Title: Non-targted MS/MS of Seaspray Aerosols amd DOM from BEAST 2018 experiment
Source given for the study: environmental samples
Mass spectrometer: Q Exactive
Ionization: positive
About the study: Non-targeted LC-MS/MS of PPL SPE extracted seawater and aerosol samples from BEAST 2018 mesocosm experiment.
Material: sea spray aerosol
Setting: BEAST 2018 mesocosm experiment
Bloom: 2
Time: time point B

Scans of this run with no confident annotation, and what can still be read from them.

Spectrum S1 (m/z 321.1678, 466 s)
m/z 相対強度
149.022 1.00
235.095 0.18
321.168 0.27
Best ion formula, uncertain: C18H25O5+. Confidence 0.83.
Chance of each structure: bis(3-hydroxy-2,2-dimethylpropyl) benzene-1,2-dicarboxylate, CC(C)(CO)COC(=O)c1ccccc1C(=O)OCC(C)(C)CO as [M+H-H2O]+: 0.06; O=C1OCCCCCOCCCCCOC(=O)c2ccccc21 as [M+H]+ (in silico): 0.04; something else: 0.90

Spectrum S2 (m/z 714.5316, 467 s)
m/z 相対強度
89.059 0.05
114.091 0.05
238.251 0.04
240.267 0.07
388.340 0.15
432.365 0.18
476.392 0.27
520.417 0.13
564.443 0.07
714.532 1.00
Fragments: 476.392 C26H54NO6+, 432.365 C24H50NO5+, 388.340 C22H46NO4+. Best ion formula, uncertain: C36H76NO12+. Confidence 0.61.
Chance of each structure for C36H75NO12 [M+H]+: CCCCCCCCCCCCN(CCOCCOCCOCCOCCOCCO)CCOCCOCCOCCOCCOCCO (in silico): 0.16; something else: 0.84

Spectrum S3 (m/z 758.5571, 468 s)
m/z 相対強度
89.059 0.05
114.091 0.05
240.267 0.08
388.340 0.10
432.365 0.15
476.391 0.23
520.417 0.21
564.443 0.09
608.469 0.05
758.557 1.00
Assigned ions: 564.443 C30H62NO8+, 520.417 C28H58NO7+, 476.391 C26H54NO6+, 432.365 C24H50NO5+, 388.340 C22H46NO4+, 240.267 C16H34N+. Best ion formula, uncertain: C38H80NO13+. Confidence 0.58.
Chance of each structure for C38H79NO13 [M+H]+: CCCCCCCCCCCCN(CCOCCOCCOCCOCCO)CCOCCOCCOCCOCCOCCOCCOCCO (in silico): 0.09; CCCCCCCCCCCCN(CCOCCOCCOCCOCCOCCO)CCOCCOCCOCCOCCOCCOCCO (in silico): 0.05; something else: 0.86

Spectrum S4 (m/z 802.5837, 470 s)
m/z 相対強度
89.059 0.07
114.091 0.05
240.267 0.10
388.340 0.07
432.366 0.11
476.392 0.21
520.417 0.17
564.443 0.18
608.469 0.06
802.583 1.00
Best ion formula, uncertain: C40H84NO14+. Confidence 0.58.
Chance of each structure for C40H83NO14 [M+H]+: CCCCCCCCCCCCN(CCOCCOCCOCCOCCOCCO)CCOCCOCCOCCOCCOCCOCCOCCO: 0.30; CCCCCCCCCCCCN(CCOCCOCCOCCOCCOCCOCCO)CCOCCOCCOCCOCCOCCOCCO: 0.19; something else: 0.51

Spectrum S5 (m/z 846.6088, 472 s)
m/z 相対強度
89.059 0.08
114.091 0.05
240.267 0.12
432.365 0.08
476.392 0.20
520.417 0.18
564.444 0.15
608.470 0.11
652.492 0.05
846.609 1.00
Fragment formulas: 520.417 C28H58NO7+, 476.392 C26H54NO6+. Best ion formula, uncertain: C42H88NO15+. Confidence 0.58.
Chance of each structure for C42H87NO15 [M+H]+: CCCCCCCCCCCCN(CCOCCOCCOCCOCCOCCOCCO)CCOCCOCCOCCOCCOCCOCCOCCO: 0.41; something else: 0.59

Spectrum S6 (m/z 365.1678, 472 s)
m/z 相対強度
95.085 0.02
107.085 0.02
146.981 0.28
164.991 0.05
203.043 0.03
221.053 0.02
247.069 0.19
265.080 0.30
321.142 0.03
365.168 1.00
Peaks explained: 265.080 C8H19NaO6P+, 247.069 C8H17NaO5P+, 146.981 C2H5NaO4P+. Likely bis(2-butoxyethyl) 2-hydroxyethyl phosphate, CCCCOCCOP(=O)(OCCO)OCCOCCCC (C14H31O7P, [M+Na]+). Likely class: Organic phosphoric acids and derivatives. Confidence 0.71.
Chance of each structure for C14H31O7P [M+Na]+: bis(2-butoxyethyl) 2-hydroxyethyl phosphate, CCCCOCCOP(=O)(OCCO)OCCOCCCC: 0.71; something else: 0.29

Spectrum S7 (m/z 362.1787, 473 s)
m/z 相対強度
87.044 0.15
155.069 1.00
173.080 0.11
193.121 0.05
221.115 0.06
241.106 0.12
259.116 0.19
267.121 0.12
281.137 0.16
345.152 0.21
Neutral losses: NH3 to 345.152. Fragment formulas: 345.152 C16H25O8+, 155.069 C8H11O3+. [M+NH4]+ of C16H24O8; a weak lead is CC1CC(=O)OC(C)CC(=O)OC(C)CC(=O)OC(C)CC(=O)O1 or something close to it. Confidence 0.50.
Chance of each structure for C16H24O8 [M+NH4]+: CC1CC(=O)OC(C)CC(=O)OC(C)CC(=O)OC(C)CC(=O)O1: 0.28; something else: 0.72

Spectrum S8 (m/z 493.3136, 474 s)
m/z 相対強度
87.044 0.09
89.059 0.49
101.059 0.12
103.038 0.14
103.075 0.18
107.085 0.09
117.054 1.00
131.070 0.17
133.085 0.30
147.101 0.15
Fragments with one fitting formula: 133.085 C6H13O3+, 131.070 C6H11O3+, 117.054 C5H9O3+, 103.075 C5H11O2+, 89.059 C4H9O2+. Commonly read as 133.085 (polyethylene glycol unit), 89.059 (polyethylene glycol unit), though other structures fit. Ranked ion formulas (unconfirmed): C28H45O7+ 0.43.

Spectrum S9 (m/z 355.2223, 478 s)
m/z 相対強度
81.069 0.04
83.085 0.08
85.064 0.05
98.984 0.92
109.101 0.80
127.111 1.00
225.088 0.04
Best ion formula, uncertain: C16H36O6P+. This spectrum alone may not be enough to confirm it. Confidence 0.71.
Chance of each structure for C16H35O6P [M+H]+: CCCCOCCOP(=O)(OCCCC)OCCOCCCC (in silico): 0.10; something else: 0.90

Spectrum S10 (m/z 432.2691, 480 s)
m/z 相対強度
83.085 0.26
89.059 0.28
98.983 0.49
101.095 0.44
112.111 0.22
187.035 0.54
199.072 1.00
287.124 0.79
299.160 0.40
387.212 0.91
Neutral losses: C2H7N to 387.212. Fragments with one fitting formula: 112.111 C7H14N+, 101.095 C6H13O+, 89.059 C4H9O2+, 83.085 C6H11+. Commonly read as 89.059 (polyethylene glycol unit), though other structures fit.

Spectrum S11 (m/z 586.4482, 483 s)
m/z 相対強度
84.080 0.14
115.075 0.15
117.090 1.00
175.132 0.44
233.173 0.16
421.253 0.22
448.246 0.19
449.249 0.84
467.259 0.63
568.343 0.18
The ion is C29H64NO10+. This scan alone may not settle the call. Much of the strong signal is not assigned to this ion.

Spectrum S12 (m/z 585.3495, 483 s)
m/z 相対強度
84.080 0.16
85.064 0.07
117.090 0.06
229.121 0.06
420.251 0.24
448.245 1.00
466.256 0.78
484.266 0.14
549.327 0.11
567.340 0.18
Neutral losses: H2O to 567.340. Fragments with one fitting formula: 117.090 C6H13O2+, 85.064 C5H9O+, 84.080 C5H10N+. Commonly read as 84.080 (lysine or pipecolate immonium), though other structures fit.

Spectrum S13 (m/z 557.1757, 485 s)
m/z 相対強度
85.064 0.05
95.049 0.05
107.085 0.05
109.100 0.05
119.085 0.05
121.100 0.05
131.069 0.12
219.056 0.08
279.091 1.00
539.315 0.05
The ion at 279.091 would be the monomer if this is a proton-bound dimer. Fragments with one fitting formula: 131.069 C6H11O3+, 121.100 C9H13+, 109.100 C8H13+, 95.049 C6H7O+, 85.064 C5H9O+.

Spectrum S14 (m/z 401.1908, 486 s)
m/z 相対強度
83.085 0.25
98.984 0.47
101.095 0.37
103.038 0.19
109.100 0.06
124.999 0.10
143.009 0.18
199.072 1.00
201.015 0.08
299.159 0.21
Fragments: 299.159 C12H28O6P+, 199.072 C6H16O5P+, 103.038 C4H7O3+, 101.095 C6H13O+, 98.984 H4O4P+, 83.085 C6H11+. Best ion formula, uncertain: C16H34O9P+. Confidence 0.68.
Chance of each structure for C16H33O9P [M+H]+: CCCCOCCOP(=O)(OCCOCCCC)OCCOCC(=O)O (in silico): 0.12; something else: 0.88

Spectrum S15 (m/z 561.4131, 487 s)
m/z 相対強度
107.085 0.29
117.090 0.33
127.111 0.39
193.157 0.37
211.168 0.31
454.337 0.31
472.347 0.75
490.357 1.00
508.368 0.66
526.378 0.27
Fragments with one fitting formula: 127.111 C8H15O+, 117.090 C6H13O2+, 107.085 C8H11+.
